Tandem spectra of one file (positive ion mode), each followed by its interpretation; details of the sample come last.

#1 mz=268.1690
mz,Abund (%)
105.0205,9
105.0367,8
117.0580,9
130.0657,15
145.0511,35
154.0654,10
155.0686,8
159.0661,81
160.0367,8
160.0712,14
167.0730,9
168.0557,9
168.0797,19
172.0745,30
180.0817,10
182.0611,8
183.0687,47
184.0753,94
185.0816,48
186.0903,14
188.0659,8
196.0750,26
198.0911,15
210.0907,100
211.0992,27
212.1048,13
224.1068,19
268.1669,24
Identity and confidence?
Neutral losses: C4H8 to 212.1048. Fragments with one fitting formula: 130.0657 C9H8N+. Formula: undetermined. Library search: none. It comes off at 362 s.

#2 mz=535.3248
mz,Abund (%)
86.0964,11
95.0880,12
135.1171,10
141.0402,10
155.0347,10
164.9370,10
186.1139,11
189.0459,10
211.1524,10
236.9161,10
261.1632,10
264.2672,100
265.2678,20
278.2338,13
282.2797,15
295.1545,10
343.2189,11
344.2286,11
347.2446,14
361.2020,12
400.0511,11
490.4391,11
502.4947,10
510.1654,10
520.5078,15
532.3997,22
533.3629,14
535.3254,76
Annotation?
Fragments with one fitting formula: 135.1171 C10H15+, 86.0964 C5H12N+. Formula: undetermined. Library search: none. It comes off at 491 s.

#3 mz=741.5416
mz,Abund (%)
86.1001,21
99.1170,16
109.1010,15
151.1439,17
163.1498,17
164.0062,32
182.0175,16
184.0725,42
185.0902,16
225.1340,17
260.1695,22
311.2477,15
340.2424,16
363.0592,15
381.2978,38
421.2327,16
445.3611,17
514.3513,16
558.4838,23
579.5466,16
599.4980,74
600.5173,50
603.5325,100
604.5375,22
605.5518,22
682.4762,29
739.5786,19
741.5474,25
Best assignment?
Fragments with one fitting formula: 109.1010 C8H13+, 99.1170 C7H15+. Formula: undetermined. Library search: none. It comes off at 558 s.

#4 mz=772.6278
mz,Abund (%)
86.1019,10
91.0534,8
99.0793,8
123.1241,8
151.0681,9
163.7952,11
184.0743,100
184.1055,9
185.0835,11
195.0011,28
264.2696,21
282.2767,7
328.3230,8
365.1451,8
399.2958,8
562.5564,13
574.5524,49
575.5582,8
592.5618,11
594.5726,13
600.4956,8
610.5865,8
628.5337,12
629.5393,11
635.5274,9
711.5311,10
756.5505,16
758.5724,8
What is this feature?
Neutral losses: C6H12O6 to 592.5618. Formula: undetermined. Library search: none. It comes off at 595 s.

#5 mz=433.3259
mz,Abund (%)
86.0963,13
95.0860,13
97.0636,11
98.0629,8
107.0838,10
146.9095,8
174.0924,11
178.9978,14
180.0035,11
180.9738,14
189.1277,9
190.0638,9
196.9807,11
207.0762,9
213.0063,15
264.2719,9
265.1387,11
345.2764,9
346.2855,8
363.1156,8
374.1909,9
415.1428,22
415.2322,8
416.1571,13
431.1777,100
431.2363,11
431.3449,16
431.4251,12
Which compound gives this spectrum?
Fragments with one fitting formula: 95.0860 C7H11+, 86.0963 C5H12N+. Formula: undetermined. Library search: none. It comes off at 605 s.

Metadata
Sample origin: Pseudomonas aeruginosa
Acquired on: maXis
Treatment: no bicarbonate (control)
Strain: PACF09
Data set: Bicarbonate and Pseudomonas 3D
